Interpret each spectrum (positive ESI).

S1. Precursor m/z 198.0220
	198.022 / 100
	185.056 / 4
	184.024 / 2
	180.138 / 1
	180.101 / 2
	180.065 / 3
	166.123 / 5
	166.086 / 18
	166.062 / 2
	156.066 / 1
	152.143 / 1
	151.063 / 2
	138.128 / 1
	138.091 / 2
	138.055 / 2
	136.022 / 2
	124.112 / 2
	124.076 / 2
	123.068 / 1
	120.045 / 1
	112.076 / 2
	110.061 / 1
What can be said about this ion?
By mass alone: 138.055 C7H8NO2+, 110.061 C6H8NO+. No formula scored well. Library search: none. Retention time: 2.2 min.

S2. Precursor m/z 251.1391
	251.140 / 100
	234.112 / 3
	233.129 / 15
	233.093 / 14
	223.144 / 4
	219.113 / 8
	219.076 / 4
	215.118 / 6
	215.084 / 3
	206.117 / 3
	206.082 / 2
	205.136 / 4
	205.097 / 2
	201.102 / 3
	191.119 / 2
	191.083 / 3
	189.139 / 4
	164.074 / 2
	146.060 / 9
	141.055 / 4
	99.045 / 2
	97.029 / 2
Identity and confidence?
Likely formula C13H18N2O3 ([M+H]+, ion C13H19N2O3+). Retention time: 2.2 min.
Assigned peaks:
- 97.029 C5H5O2+
- 99.045 C5H7O2+
- 141.055 C7H9O3+
- 146.060 C9H8NO+
- 189.139 C12H17N2+ (CH2O3 lost)
- 191.119 C11H15N2O+ (C2H4O2 lost)
- 201.102 C12H13N2O+ (CH6O2 lost)
- 205.097 C11H13N2O2+ (C2H6O lost)
- 206.082 C11H12NO3+ (C2H7N lost)
- 206.117 C12H16NO2+ (CH3NO lost)
- 215.118 C13H15N2O+ (2 H2O lost)
- 219.113 C12H15N2O2+ (CH4O lost)
- 223.144 C12H19N2O2+ (CO lost)
- 233.129 C13H17N2O2+ (H2O lost)
- 234.112 C13H16NO3+ (NH3 lost)
- 251.140 C13H19N2O3+ (precursor)

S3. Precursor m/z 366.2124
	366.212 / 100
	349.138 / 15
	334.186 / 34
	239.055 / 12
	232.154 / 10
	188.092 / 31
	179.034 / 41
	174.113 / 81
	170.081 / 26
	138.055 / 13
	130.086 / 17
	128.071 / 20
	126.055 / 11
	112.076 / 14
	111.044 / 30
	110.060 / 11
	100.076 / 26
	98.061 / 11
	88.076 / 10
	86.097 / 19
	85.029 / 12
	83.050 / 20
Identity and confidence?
Likely formula C16H31NO8 ([M+H]+, ion C16H32NO8+). Retention time: 2.2 min.
Assigned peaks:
- 83.050 C5H7O+
- 85.029 C4H5O2+
- 86.097 C5H12N+
- 88.076 C4H10NO+
- 98.061 C5H8NO+
- 100.076 C5H10NO+
- 110.060 C6H8NO+
- 111.044 C6H7O2+
- 112.076 C6H10NO+
- 126.055 C6H8NO2+
- 128.071 C6H10NO2+
- 130.086 C6H12NO2+
- 138.055 C7H8NO2+
- 170.081 C8H12NO3+
- 174.113 C8H16NO3+
- 179.034 C9H7O4+
- 188.092 C8H14NO4+
- 232.154 C11H22NO4+
- 334.186 C15H28NO7+ (CH4O lost)
- 366.212 C16H32NO8+ (precursor)

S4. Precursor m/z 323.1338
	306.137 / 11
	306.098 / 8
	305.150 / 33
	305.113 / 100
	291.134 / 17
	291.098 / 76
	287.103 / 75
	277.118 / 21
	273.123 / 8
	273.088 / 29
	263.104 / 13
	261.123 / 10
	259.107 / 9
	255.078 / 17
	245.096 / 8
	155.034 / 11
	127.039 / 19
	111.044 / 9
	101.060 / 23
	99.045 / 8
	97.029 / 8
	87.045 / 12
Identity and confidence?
By mass alone: 127.039 C6H7O3+, 111.044 C6H7O2+, 101.060 C5H9O2+, 99.045 C5H7O2+, 97.029 C5H5O2+, 87.045 C4H7O2+. No formula scored well. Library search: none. Retention time: 2.8 min.

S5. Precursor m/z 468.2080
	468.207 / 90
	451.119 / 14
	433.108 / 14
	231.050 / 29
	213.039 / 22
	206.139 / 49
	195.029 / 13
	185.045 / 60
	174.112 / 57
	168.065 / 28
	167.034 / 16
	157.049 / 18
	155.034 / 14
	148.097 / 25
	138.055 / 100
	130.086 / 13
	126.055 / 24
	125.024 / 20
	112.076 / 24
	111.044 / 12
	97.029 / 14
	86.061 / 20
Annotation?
By mass alone: 155.034 C7H7O4+, 148.097 C6H14NO3+, 138.055 C7H8NO2+, 130.086 C6H12NO2+, 126.055 C6H8NO2+, 125.024 C6H5O3+, 112.076 C6H10NO+, 111.044 C6H7O2+, 97.029 C5H5O2+, 86.061 C4H8NO+. No formula scored well. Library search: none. Retention time: 2.8 min.

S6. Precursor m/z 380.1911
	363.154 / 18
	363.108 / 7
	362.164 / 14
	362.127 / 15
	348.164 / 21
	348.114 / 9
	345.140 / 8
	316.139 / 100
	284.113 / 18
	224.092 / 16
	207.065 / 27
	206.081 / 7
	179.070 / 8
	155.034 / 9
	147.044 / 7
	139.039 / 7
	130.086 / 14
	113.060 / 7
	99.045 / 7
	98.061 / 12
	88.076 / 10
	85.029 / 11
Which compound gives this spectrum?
Likely formula C16H29NO9 ([M+H]+, ion C16H30NO9+). Retention time: 3.6 min.
Assigned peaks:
- 85.029 C4H5O2+
- 88.076 C4H10NO+
- 98.061 C5H8NO+
- 99.045 C5H7O2+
- 113.060 C6H9O2+
- 130.086 C6H12NO2+
- 139.039 C7H7O3+
- 147.044 C9H7O2+
- 155.034 C7H7O4+
- 179.070 C10H11O3+
- 206.081 C11H12NO3+
- 207.065 C11H11O4+
- 284.113 C13H18NO6+ (C3H12O3 lost)
- 316.139 C14H22NO7+ (C2H8O2 lost)

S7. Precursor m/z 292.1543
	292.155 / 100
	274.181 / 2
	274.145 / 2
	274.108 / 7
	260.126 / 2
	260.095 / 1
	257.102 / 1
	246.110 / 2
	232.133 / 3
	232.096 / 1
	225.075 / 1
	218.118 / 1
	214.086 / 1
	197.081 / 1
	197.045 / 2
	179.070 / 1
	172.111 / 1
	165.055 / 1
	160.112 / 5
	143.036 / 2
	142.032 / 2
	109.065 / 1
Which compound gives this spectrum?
The ion is C16H22NO4+. This scan alone may not settle the call. Retention time: 3.8 min.
Ranked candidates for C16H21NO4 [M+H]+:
- 0.12 4-cyano-4-(3,4-dimethoxyphenyl)-5-methylhexanoic acid, COc1ccc(C(C#N)(CCC(=O)O)C(C)C)cc1OC
- 0.05 CCN(CC)c1ccc2c(c1)OC(=O)C(CC(=O)O)C2C
- 0.83 something else
Assigned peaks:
- 109.065 C7H9O+
- 143.036 C9H5NO+•
- 160.112 C11H14N+
- 165.055 C9H9O3+
- 172.111 C12H14N+
- 179.070 C10H11O3+
- 197.081 C10H13O4+ (C6H9N lost)
- 214.086 C13H12NO2+ (C3H10O2 lost)
- 218.118 C13H16NO2+ (C3H6O2 lost)
- 232.133 C14H18NO2+ (C2H4O2 lost)
- 274.145 C16H20NO3+ (H2O lost)
- 292.155 C16H22NO4+ (precursor)

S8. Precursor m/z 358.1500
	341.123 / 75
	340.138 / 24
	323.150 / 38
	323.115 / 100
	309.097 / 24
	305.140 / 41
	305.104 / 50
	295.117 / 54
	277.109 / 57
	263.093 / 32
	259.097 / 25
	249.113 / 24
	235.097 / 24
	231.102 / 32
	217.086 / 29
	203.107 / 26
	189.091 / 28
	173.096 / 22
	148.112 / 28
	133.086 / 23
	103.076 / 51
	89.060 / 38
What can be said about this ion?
The ion is C16H24NO8+. Retention time: 3.8 min.
Assigned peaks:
- 89.060 C4H9O2+
- 103.076 C5H11O2+
- 133.086 C6H13O3+
- 173.096 C12H13O+
- 189.091 C12H13O2+
- 203.107 C13H15O2+
- 217.086 C13H13O3+
- 231.102 C14H15O3+
- 235.097 C13H15O4+
- 249.113 C14H17O4+
- 259.097 C15H15O4+ (CH9NO4 lost)
- 295.117 C15H19O6+ (CH5NO2 lost)
- 309.097 C15H17O7+ (CH7NO lost)
- 340.138 C16H22NO7+ (H2O lost)
- 341.123 C16H21O8+ (NH3 lost)

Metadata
Source given for the study: environmental samples
Acquired on: Q Exactive
Preparation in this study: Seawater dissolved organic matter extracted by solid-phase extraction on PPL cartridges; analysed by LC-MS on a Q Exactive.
Sample metadata: setting: California Current Ecosystem, open ocean; extract: solid-phase extraction, PPL cartridge; material: seawater dissolved organic matter
Study: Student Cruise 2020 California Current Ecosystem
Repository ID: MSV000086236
